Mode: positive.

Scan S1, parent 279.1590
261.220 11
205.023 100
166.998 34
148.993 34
Composition C16H23O4+; not identified further. A better scan would help confirm this. Much of the strong signal is not assigned to this ion. Eluted at 2075 s.

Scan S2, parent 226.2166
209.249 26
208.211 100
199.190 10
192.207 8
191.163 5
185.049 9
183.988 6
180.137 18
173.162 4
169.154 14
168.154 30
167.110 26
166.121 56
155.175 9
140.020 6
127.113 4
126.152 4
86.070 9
Best ion formula, uncertain: C14H28NO+. Much of the strong signal is not assigned to this ion. Eluted at 2073 s.

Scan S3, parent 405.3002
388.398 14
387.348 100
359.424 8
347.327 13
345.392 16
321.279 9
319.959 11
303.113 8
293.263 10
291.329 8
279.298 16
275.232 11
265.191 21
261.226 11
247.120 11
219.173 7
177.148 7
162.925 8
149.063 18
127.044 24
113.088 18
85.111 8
Best ion formula, uncertain: C25H41O4+. A better scan would help confirm this. Much of the strong signal is not assigned to this ion. Eluted at 2087 s.

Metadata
Species: Homo sapiens
Mass spectrometer: LTQ Orbitrap Velos
Material: primary lung fibroblasts
Method: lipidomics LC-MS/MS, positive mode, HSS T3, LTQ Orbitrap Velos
Treatment: mock infection (no virus)
Time: 12 h
Project: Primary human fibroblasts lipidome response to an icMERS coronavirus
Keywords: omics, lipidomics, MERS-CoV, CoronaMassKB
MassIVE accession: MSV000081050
